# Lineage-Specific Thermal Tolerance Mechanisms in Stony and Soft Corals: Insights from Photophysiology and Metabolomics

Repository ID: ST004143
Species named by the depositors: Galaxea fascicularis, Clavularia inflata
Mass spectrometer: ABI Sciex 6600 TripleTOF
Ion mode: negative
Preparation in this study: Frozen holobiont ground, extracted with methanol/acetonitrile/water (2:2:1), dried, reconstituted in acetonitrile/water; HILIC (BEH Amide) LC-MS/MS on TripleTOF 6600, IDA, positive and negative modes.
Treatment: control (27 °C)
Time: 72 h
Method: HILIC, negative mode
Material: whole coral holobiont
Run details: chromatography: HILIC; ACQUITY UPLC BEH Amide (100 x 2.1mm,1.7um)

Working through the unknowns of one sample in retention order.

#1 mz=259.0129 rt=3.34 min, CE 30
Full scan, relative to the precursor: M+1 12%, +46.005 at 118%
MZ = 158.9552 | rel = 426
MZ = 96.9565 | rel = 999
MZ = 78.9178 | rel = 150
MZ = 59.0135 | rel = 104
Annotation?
Reads as inorganic or metal-containing ion.

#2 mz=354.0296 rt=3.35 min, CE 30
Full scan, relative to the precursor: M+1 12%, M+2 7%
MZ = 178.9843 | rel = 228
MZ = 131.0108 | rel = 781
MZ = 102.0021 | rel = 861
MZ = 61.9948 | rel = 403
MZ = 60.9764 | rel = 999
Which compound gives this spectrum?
Tentative formulas, best first: C14H13ClN3O4S- 0.16. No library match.

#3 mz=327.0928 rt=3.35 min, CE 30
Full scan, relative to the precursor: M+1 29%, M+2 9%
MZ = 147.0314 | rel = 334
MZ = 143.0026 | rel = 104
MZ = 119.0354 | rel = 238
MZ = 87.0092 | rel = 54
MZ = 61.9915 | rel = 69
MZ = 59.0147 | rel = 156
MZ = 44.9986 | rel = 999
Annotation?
Precursor loses C6H12O6 to 147.0314. Small ions: 87.0092 C3H3O3-, 59.0147 C2H3O2-. No confident formula. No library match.

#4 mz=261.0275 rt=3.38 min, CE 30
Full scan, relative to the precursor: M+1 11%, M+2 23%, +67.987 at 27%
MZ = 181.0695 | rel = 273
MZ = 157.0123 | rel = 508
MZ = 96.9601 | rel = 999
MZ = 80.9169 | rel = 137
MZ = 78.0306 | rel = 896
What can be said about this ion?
Tentative formulas, best first: C6H15O7P2- 0.59; C6H13O9S- 0.38. Top candidate: [M-H]- of C6H16O7P2. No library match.

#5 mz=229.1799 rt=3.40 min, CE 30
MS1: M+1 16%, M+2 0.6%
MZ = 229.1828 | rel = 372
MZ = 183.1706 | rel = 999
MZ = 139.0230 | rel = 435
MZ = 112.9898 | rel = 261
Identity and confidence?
The ion is C13H25O3-. A better scan would help confirm this.

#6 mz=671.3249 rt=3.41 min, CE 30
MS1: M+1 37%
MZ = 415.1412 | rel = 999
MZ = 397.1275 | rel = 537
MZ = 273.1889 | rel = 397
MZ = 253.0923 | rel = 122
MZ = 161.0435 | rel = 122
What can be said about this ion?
Ion formula probably C33H51O14-.
Assigned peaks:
- 415.1412: C15H27O13-
- 253.0923: C9H17O8-
- 161.0435: C6H9O5-

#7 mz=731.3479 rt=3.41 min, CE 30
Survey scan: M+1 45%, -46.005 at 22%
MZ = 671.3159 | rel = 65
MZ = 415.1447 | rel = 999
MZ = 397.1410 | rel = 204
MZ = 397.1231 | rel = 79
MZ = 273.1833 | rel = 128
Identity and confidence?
Ion formula probably C35H55O16-.
Assigned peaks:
- 415.1447: C15H27O13-
- 397.1410: C26H21O4-
- 273.1833: C18H25O2-

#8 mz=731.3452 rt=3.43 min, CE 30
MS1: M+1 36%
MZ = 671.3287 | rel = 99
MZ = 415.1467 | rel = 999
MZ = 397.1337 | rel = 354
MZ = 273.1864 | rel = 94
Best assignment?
Ion formula probably C35H55O16-.
Assigned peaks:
- 671.3287: C33H51O14- (loss of C2H4O2)
- 415.1467: C15H27O13-
- 397.1337: C15H25O12-
- 273.1864: C18H25O2-

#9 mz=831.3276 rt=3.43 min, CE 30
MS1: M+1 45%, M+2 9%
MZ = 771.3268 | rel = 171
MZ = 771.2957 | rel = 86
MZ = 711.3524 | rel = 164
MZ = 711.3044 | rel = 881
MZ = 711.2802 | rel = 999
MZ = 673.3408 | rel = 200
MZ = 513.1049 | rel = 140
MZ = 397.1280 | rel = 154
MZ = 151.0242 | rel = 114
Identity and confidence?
Ion formula probably C38H55O20-. A better scan would help confirm this.
Assigned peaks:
- 711.3044: C31H51O18- (loss of C7H4O2)
- 711.2802: C34H47O16- (loss of C4H8O4)
- 513.1049: C18H25O17-
- 397.1280: C22H21O7-
- 151.0242: C4H7O6-

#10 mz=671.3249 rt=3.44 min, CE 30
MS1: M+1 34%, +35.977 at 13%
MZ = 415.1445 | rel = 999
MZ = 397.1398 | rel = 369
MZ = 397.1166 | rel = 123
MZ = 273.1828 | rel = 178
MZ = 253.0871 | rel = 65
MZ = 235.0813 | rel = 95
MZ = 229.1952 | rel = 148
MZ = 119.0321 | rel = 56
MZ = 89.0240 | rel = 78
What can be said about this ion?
Ion formula probably C33H51O14-.
Assigned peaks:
- 415.1445: C15H27O13-
- 397.1166: C18H21O10-
- 273.1828: C18H25O2-
- 253.0871: C16H13O3-
- 235.0813: C9H15O7-
- 229.1952: C17H25-
- 89.0240: C3H5O3-

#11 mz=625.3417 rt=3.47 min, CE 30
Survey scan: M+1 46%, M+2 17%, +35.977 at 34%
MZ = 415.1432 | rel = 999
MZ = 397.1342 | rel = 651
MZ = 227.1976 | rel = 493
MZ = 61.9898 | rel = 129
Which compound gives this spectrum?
Ion formula probably C29H53O14-. A better scan would help confirm this.
Assigned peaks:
- 415.1432: C15H27O13-
- 397.1342: C15H25O12-

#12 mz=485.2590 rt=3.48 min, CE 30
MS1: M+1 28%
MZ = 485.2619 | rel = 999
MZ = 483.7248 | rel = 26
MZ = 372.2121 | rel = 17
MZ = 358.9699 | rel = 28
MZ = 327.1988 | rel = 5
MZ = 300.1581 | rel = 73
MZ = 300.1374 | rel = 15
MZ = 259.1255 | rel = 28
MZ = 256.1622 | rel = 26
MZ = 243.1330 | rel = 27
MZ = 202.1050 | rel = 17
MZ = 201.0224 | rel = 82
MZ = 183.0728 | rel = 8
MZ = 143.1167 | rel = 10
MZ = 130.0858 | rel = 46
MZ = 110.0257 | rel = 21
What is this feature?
Ion formula probably C22H37N4O8-.
Assigned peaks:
- 485.2619: C22H37N4O8- precursor
- 372.2121: C17H30N3O6- (loss of C5H7NO2)
- 300.1581: C13H22N3O5- (loss of C9H15NO3)
- 300.1374: C9H22N3O8- (loss of C13H15N)
- 110.0257: C5H4NO2-

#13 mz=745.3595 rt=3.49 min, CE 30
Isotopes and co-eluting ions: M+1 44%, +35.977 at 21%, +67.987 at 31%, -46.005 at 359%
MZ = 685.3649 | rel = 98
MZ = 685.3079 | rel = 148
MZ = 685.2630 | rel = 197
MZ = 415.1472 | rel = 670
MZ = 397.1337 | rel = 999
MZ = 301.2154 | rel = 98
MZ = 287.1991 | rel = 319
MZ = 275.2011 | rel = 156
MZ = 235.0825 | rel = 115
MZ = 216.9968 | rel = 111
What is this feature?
Tentative formulas, best first: C36H57O16- 0.45. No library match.

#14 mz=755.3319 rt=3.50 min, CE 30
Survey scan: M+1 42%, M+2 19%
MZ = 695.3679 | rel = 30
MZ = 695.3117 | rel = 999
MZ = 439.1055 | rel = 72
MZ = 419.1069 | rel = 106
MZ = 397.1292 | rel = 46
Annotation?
Precursor loses C2H4O2 to 695.3117. Tentative formulas, best first: C37H56O14P- 0.32. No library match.

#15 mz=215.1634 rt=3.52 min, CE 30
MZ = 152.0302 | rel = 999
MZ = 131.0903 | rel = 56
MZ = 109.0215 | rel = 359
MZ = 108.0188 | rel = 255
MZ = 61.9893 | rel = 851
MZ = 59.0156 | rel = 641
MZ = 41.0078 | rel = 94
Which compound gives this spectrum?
Ion formula probably C12H23O3-. Some main peaks are unassigned, so the spectrum may be mixed. The spectrum may be mixed.
